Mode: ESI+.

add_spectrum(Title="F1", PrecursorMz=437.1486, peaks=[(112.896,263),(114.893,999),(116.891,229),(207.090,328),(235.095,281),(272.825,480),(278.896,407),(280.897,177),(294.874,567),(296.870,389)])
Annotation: Best ion formula, uncertain: C22H22ClN6O2+. Observed at 0.4 min.

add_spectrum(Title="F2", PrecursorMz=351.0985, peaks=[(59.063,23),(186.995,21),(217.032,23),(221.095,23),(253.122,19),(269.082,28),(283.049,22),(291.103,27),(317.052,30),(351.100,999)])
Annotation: Precursor loses H3PO4 to 253.122. No confident formula. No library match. Observed at 0.5 min.

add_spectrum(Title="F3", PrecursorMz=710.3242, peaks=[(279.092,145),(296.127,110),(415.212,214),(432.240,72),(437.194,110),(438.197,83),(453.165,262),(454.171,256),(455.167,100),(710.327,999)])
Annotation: Ranked ion formulas (unconfirmed): C37H48N3O11+ 0.08. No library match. Observed at 0.6 min.

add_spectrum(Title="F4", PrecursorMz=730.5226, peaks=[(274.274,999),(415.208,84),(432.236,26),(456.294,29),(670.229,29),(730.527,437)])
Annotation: Ranked ion formulas (unconfirmed): C41H73NNaO8+ 0.24. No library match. Observed at 1.1 min.

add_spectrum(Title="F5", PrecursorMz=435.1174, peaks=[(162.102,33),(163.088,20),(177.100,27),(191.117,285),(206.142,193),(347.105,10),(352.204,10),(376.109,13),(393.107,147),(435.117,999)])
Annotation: [M+H]+ of C18H19ClN6O5, probably CCN(CC)c1ccc(N=Nc2c(Cl)cc([N+](=O)[O-])cc2[N+](=O)[O-])c(NC(C)=O)c1. Class: Benzene and substituted derivatives. Observed at 1.3 min.
Assigned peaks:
  435.117 C18H20ClN6O5+ precursor
  393.107 C16H18ClN6O4+
  206.142 C12H18N2O+•
  162.102 C9H12N3+
Candidates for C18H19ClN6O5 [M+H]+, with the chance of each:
  CCN(CC)c1ccc(N=Nc2c(Cl)cc([N+](=O)[O-])cc2[N+](=O)[O-])c(NC(C)=O)c1 (0.76)
  something else (0.24)

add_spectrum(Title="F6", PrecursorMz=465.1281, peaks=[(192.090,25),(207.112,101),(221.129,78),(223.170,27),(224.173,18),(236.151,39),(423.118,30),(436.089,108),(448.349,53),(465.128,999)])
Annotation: C19H22ClN6O6+; most likely C19H21ClN6O6 as [M+H]+. No structure assigned. Class: Benzene and substituted derivatives. Observed at 1.6 min.
Assigned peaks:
  465.128 C19H22ClN6O6+ precursor
  436.089 C17H17ClN6O6+•
  423.118 C17H20ClN6O5+
  236.151 C11H18N5O+
  192.090 C7H15ClN3O+
Candidates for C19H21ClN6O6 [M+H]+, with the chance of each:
  CCN(CC)c1cc(NC(C)=O)c(N=Nc2c(Cl)cc([N+](=O)[O-])cc2[N+](=O)[O-])cc1OC (0.43)
  CCN(CC)c1cc(NC(C)=O)c(N=Nc2cc(Cl)c([N+](=O)[O-])cc2[N+](=O)[O-])cc1OC (0.05)
  something else (0.52)

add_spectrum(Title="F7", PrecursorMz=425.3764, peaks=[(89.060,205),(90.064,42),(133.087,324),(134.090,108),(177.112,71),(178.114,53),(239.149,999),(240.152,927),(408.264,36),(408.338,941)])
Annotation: Small ions: 133.087 C6H13O3+, 89.060 C4H9O2+. Commonly read as 133.087 (polyethylene glycol unit), 89.060 (polyethylene glycol unit), though other structures fit. No confident formula. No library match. Observed at 1.7 min.

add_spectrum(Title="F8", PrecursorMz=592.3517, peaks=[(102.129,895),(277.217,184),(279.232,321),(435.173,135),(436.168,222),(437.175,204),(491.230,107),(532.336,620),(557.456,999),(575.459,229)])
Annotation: Small ions: 102.129 C6H16N+. No confident formula. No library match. Observed at 1.8 min.

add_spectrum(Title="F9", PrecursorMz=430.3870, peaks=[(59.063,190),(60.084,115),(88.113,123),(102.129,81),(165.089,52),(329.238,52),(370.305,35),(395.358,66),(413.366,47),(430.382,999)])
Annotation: Small ions: 102.129 C6H16N+, 88.113 C5H14N+. No confident formula. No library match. Observed at 3.3 min.

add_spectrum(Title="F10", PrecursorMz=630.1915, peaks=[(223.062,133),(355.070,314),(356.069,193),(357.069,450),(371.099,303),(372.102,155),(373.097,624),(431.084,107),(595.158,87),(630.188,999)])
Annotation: Precursor loses H2O + NH3 to 595.158. No confident formula. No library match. Observed at 4.0 min.

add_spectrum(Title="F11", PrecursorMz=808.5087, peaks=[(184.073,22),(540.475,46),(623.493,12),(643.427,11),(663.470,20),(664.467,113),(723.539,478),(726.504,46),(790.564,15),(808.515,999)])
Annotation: Best ion formula, uncertain: C44H75NO10P+. A better scan would help confirm this. Observed at 5.3 min.

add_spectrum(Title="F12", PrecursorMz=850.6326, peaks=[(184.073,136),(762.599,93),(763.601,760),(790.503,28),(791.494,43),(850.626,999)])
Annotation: C49H89NO8P+; most likely C49H88NO8P as [M+H]+. No structure assigned. Observed at 7.0 min.
Assigned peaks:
  850.626 C49H89NO8P+ precursor
  763.601 C46H84O6P+
  184.073 C5H15NO4P+

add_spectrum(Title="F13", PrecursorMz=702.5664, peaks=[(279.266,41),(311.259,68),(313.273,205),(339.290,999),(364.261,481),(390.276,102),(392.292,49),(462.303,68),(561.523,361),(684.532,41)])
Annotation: Ranked ion formulas (unconfirmed): C43H76NO6+ 0.66. If C43H76NO6+: assigned ions: 561.523 C37H69O3+, 339.290 C21H39O3+, 313.273 C19H37O3+, 311.259 C19H35O3+. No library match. Observed at 7.1 min.

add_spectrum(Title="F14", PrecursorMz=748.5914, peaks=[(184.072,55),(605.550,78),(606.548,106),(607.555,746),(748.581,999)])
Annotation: Ranked ion formulas (unconfirmed): C41H82NO10+ 0.56. Top candidate: [M+H]+ of C41H81NO10. If C41H82NO10+: fragment formulas: 606.548 C38H72NO4+, 605.550 C39H73O4+. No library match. Observed at 7.3 min.

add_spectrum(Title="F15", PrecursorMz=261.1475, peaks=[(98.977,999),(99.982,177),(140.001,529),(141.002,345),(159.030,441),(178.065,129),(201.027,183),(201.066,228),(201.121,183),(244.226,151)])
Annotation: No confident formula. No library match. Observed at 8.1 min.

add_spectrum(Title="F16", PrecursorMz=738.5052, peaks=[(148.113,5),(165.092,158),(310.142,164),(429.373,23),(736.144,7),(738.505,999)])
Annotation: Ranked ion formulas (unconfirmed): C41H73NO8P+ 0.34. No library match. Observed at 8.5 min.

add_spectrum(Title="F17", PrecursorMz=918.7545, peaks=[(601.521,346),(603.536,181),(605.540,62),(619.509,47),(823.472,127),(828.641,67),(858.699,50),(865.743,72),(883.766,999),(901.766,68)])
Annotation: Composition C59H100NO6+; not identified further. Observed at 9.4 min.

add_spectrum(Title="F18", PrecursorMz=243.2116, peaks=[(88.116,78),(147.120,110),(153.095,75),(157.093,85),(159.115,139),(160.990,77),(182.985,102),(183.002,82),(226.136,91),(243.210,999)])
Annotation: No confident formula. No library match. Observed at 11.3 min.

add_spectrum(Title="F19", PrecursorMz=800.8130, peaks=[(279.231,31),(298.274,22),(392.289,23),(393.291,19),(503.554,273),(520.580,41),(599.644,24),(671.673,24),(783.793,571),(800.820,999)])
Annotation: Best ion formula, uncertain: C54H106NO2+. Observed at 12.1 min.
Assigned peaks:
  800.820 C54H106NO2+ precursor
  783.793 C54H103O2+
  671.673 C46H87O2+
  520.580 C36H74N+
  503.554 C36H71+
  279.231 C18H31O2+

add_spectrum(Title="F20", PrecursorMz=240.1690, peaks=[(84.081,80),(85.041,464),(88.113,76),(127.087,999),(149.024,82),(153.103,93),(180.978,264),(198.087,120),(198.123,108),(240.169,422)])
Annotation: Precursor loses C3H6 to 198.123. Small ions: 84.081 C5H10N+. Ranked ion formulas (unconfirmed): C12H22N3O2+ 0.08. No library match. Observed at 14.2 min.

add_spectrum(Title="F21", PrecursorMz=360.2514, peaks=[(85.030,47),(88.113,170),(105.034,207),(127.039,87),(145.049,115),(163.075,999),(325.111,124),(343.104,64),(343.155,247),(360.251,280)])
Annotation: Small ions: 88.113 C5H14N+. Ranked ion formulas (unconfirmed): C22H34NO3+ 0.40. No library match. Observed at 14.6 min.

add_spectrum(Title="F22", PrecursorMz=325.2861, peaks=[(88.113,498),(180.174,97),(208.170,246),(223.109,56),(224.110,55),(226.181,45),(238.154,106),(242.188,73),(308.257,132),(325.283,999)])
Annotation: C19H37N2O2+; most likely C19H36N2O2 as [M+H]+. No structure assigned. Observed at 19.8 min.
Assigned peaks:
  325.283 C19H37N2O2+ precursor
  308.257 C19H34NO2+
  226.181 C13H24NO2+
  208.170 C13H22NO+
  180.174 C12H22N+
  88.113 C5H14N+
Candidates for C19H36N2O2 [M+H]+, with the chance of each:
  O=C1CCCCCCCCCCCC(=O)NCCCCCCN1 (in silico) (0.20)
  something else (0.80)

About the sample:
Organism or sample type: Homo sapiens
Clinical group: scleroderma, high risk, borderline pulmonary pressures
Material: plasma
Treatment: rest
Method: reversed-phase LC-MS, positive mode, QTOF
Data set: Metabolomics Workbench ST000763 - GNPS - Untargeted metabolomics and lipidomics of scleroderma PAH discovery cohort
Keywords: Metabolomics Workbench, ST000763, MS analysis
